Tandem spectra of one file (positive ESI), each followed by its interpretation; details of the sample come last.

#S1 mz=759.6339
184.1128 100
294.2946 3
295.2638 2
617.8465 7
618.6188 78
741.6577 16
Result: Best ion formula, uncertain: C43H88N2O6P+. tR 3509 s.

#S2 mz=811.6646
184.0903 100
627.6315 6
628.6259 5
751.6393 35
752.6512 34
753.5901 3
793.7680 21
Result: Best ion formula, uncertain: C47H92N2O6P+. This scan alone may not settle the call. tR 3529 s.

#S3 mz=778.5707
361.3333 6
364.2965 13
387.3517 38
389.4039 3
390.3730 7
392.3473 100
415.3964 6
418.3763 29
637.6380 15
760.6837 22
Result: Ion formula C45H81NO7P+; adduct and structure open. This scan alone may not settle the call. tR 3541 s.

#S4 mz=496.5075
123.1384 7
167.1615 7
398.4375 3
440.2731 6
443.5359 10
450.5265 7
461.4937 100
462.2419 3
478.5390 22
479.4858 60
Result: Best ion formula, uncertain: C32H66NO2+. Estimated probability 0.64. tR 3544 s.

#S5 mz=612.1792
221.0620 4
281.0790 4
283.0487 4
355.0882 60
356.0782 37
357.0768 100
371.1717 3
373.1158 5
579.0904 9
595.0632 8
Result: Reads as siloxane background ion. This scan alone may not settle the call. Estimated probability 0.93. tR 3546 s.

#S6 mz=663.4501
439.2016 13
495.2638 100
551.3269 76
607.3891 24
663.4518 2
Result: Likely Tris(2,4-di-tert-butylphenyl)phosphate, CC(C)(C)c1ccc(OP(=O)(Oc2ccc(C(C)(C)C)cc2C(C)(C)C)Oc2ccc(C(C)(C)C)cc2C(C)(C)C)c(C(C)(C)C)c1 or a close isomer (C42H63O4P, [M+H]+). Estimated probability 0.75. tR 3552 s.
Candidates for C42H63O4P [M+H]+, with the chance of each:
Tris(2,4-di-tert-butylphenyl)phosphate, CC(C)(C)c1ccc(OP(=O)(Oc2ccc(C(C)(C)C)cc2C(C)(C)C)Oc2ccc(C(C)(C)C)cc2C(C)(C)C)c(C(C)(C)C)c1: 40%
tris(3,5-ditert-butylphenyl) phosphate, CC(C)(C)c1cc(OP(=O)(Oc2cc(C(C)(C)C)cc(C(C)(C)C)c2)Oc2cc(C(C)(C)C)cc(C(C)(C)C)c2)cc(C(C)(C)C)c1: 4%
other: 56%
Assigned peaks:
663.4518 precursor
607.3891 C38H56O4P+ loss of C4H8
551.3269 C34H48O4P+ loss of C8H16
495.2638 C30H40O4P+ loss of C12H24
439.2016 C26H32O4P+

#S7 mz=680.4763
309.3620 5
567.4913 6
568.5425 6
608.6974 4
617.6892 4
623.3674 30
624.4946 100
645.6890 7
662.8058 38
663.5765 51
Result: Best ion formula, uncertain: C42H67NO4P+. Another ion of the same compound would help confirm this. tR 3553 s.

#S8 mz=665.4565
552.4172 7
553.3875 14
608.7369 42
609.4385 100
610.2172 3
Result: [M+H]+ of C42H63O4P; best candidate, uncertain: Tris(2,4-di-tert-butylphenyl)phosphate, CC(C)(C)c1ccc(OP(=O)(Oc2ccc(C(C)(C)C)cc2C(C)(C)C)Oc2ccc(C(C)(C)C)cc2C(C)(C)C)c(C(C)(C)C)c1. What was isolated is the M+2 isotope of that ion. Estimated probability 0.59. tR 3558 s.

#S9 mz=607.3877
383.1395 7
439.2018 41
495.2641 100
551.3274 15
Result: Ion C38H56O4P+, likely [M+H]+ of C38H55O4P; structure open. Likely class: Organic phosphoric acids and derivatives. Estimated probability 0.88. tR 3558 s.
Candidates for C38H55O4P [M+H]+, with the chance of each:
CC(C)(C)c1ccc(OP(=O)(Oc2ccc(C(C)(C)C)cc2C(C)(C)C)Oc2ccc(C(C)(C)C)cc2C(C)(C)C)cc1 (in silico): 16%
(2-tert-butylphenyl) bis(2,4-ditert-butylphenyl) phosphate, CC(C)(C)c1ccc(OP(=O)(Oc2ccccc2C(C)(C)C)Oc2ccc(C(C)(C)C)cc2C(C)(C)C)c(C(C)(C)C)c1: 4%
other: 80%
Assigned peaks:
551.3274 C34H48O4P+ loss of C4H8
495.2641 C30H40O4P+ loss of C8H16
439.2018 C26H32O4P+ loss of C12H24
383.1395 C22H24O4P+

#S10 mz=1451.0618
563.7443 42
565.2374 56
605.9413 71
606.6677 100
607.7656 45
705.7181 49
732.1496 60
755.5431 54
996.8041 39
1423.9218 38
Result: Best ion formula, uncertain: C79H154NO17P2+. Some main peaks are unassigned, so the spectrum may be mixed. tR 3561 s.

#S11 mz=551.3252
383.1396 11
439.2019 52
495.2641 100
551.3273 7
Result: [M+H]+ of C34H47O4P; best candidate, uncertain: bis(2,4-ditert-butylphenyl) phenyl phosphate, CC(C)(C)c1ccc(OP(=O)(Oc2ccccc2)Oc2ccc(C(C)(C)C)cc2C(C)(C)C)c(C(C)(C)C)c1. Likely class: Organic phosphoric acids and derivatives. Estimated probability 0.55. tR 3562 s.
Candidates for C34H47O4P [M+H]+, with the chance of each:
bis(2,4-ditert-butylphenyl) phenyl phosphate, CC(C)(C)c1ccc(OP(=O)(Oc2ccccc2)Oc2ccc(C(C)(C)C)cc2C(C)(C)C)c(C(C)(C)C)c1: 55%
other: 45%
Assigned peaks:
551.3273 precursor
495.2641 C30H40O4P+ loss of C4H8
439.2019 C26H32O4P+ loss of C8H16
383.1396 C22H24O4P+ loss of C12H24

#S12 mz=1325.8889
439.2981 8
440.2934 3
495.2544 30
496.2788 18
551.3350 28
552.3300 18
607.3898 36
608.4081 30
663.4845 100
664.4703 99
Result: Best ion formula, uncertain: C84H127O8P2+. Another ion of the same compound would help confirm this. Some main peaks are unassigned, so the spectrum may be mixed. tR 3563 s.

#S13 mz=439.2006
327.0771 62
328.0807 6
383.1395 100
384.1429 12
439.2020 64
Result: Ion C26H32O4P+, likely [M+H]+ of C26H31O4P; structure open. Estimated probability 0.78. tR 3565 s.
Candidates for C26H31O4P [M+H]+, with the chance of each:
bis(4-tert-butylphenyl) phenyl phosphate, CC(C)(C)c1ccc(OP(=O)(Oc2ccccc2)Oc2ccc(C(C)(C)C)cc2)cc1: 30%
bis(2-tert-butylphenyl) phenyl phosphate, CC(C)(C)c1ccccc1OP(=O)(Oc1ccccc1)Oc1ccccc1C(C)(C)C: 12%
(2,4-ditert-butylphenyl) diphenyl phosphate, CC(C)(C)c1ccc(OP(=O)(Oc2ccccc2)Oc2ccccc2)c(C(C)(C)C)c1: 3%
other: 55%
Assigned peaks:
439.2020 precursor
383.1395 C22H24O4P+ loss of C4H8
327.0771 C18H16O4P+ loss of C8H16

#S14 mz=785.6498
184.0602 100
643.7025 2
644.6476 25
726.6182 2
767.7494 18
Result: Best ion formula, uncertain: C45H90N2O6P+. tR 3568 s.

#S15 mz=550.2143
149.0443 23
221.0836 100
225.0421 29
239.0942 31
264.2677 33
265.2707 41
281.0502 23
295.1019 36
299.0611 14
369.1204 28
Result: Formula: undetermined. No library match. tR 3574 s.

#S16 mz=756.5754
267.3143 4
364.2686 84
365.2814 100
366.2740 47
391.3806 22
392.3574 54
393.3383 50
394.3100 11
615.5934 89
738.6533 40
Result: Best ion formula, uncertain: C43H81NO7P+. What was isolated is the M+2 isotope of that ion. Estimated probability 0.65. tR 3603 s.

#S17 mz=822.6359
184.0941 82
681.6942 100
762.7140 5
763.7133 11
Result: Best ion formula, uncertain: C48H89NO7P+. This scan alone may not settle the call. Some main peaks are unassigned, so the spectrum may be mixed. tR 3605 s.

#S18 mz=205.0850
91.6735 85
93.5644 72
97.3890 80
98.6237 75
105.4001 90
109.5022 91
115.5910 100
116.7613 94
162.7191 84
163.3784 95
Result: Best ion formula, uncertain: C12H13O3+. This scan alone may not settle the call. tR 3612 s.

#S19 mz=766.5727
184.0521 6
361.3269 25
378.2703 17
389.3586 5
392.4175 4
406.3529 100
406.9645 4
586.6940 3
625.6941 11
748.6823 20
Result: Best ion formula, uncertain: C44H81NO7P+. tR 3615 s.

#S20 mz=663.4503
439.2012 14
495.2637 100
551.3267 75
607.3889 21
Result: Likely Tris(2,4-di-tert-butylphenyl)phosphate, CC(C)(C)c1ccc(OP(=O)(Oc2ccc(C(C)(C)C)cc2C(C)(C)C)Oc2ccc(C(C)(C)C)cc2C(C)(C)C)c(C(C)(C)C)c1 or a close isomer (C42H63O4P, [M+H]+). Likely class: Organic phosphoric acids and derivatives. Estimated probability 0.75. tR 3616 s.
Candidates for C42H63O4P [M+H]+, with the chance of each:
Tris(2,4-di-tert-butylphenyl)phosphate, CC(C)(C)c1ccc(OP(=O)(Oc2ccc(C(C)(C)C)cc2C(C)(C)C)Oc2ccc(C(C)(C)C)cc2C(C)(C)C)c(C(C)(C)C)c1: 40%
tris(3,5-ditert-butylphenyl) phosphate, CC(C)(C)c1cc(OP(=O)(Oc2cc(C(C)(C)C)cc(C(C)(C)C)c2)Oc2cc(C(C)(C)C)cc(C(C)(C)C)c2)cc(C(C)(C)C)c1: 4%
other: 56%
Assigned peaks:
607.3889 C38H56O4P+ loss of C4H8
551.3267 C34H48O4P+ loss of C8H16
495.2637 C30H40O4P+ loss of C12H24
439.2012 C26H32O4P+

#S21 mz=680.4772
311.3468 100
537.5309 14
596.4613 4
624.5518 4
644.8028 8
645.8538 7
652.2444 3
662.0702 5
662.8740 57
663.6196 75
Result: Ion formula C42H67NO4P+; adduct and structure open. Another ion of the same compound would help confirm this. Some main peaks are unassigned, so the spectrum may be mixed. tR 3616 s.

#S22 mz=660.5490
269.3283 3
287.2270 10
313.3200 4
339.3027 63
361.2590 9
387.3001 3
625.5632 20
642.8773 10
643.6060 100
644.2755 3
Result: Ion formula C41H74NO5+; adduct and structure open. This scan alone may not settle the call. Some main peaks are unassigned, so the spectrum may be mixed. tR 3617 s.

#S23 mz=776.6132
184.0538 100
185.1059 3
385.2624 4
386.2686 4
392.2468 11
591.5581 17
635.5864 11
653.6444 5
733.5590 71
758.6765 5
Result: Best ion formula, uncertain: C43H87NO8P+. This scan alone may not settle the call. Estimated probability 0.70. tR 3618 s.
Assigned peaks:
653.6444 C42H85O4+ loss of CH2NO4P
386.2686 C24H36NO3+

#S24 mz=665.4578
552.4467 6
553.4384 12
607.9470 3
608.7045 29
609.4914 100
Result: Ion formula C42H64O4P+; adduct and structure open. What was isolated is the M+2 isotope of that ion. tR 3621 s.

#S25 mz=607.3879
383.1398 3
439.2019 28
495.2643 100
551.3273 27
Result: Ion C38H56O4P+, likely [M+H]+ of C38H55O4P; structure open. Likely class: Organic phosphoric acids and derivatives. Estimated probability 0.88. tR 3621 s.
Candidates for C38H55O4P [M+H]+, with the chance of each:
CC(C)(C)c1ccc(OP(=O)(Oc2ccc(C(C)(C)C)cc2C(C)(C)C)Oc2ccc(C(C)(C)C)cc2C(C)(C)C)cc1 (in silico): 16%
(2-tert-butylphenyl) bis(2,4-ditert-butylphenyl) phosphate, CC(C)(C)c1ccc(OP(=O)(Oc2ccccc2C(C)(C)C)Oc2ccc(C(C)(C)C)cc2C(C)(C)C)c(C(C)(C)C)c1: 4%
other: 80%
Assigned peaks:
551.3273 C34H48O4P+ loss of C4H8
495.2643 C30H40O4P+ loss of C8H16
439.2019 C26H32O4P+ loss of C12H24

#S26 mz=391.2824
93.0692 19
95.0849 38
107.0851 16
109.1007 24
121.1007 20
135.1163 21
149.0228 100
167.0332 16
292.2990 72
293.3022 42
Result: Ion C24H39O4+, likely [M+H]+ of C24H38O4; structure open. Estimated probability 0.75. tR 3626 s.
Assigned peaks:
167.0332 C8H7O4+
149.0228 C8H5O3+
135.1163 C10H15+
121.1007 C9H13+
109.1007 C8H13+
107.0851 C8H11+
95.0849 C7H11+
93.0692 C7H9+

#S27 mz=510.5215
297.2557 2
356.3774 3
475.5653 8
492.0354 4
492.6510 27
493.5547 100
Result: Best ion formula, uncertain: C33H68NO2+. This scan alone may not settle the call. Some main peaks are unassigned, so the spectrum may be mixed. tR 3628 s.

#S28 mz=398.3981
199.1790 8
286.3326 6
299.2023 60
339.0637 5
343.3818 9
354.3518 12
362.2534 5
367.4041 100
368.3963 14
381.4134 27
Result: Ion formula C25H52NO2+; adduct and structure open. This scan alone may not settle the call. tR 3628 s.

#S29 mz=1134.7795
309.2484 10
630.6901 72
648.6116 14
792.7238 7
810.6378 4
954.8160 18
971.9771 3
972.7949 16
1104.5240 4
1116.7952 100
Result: Best ion formula, uncertain: C60H112NO18+. This scan alone may not settle the call. tR 3631 s.

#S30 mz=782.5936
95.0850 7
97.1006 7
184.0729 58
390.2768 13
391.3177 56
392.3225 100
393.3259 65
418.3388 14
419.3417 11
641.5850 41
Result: Best ion formula, uncertain: C45H83NO7P+. What was isolated is the M+2 isotope of that ion. Estimated probability 0.52. tR 3632 s.

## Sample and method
Organism: Homo sapiens
Instrument: LTQ Orbitrap Velos
Sample metadata: method: lipidomics, positive mode, HSS T3 column, LTQ Orbitrap Velos; material: primary human microvascular endothelial cells; treatment: icMERS-CoV infection; extract: MPLEx chloroform phase (lipids); time: 0 h
Dataset: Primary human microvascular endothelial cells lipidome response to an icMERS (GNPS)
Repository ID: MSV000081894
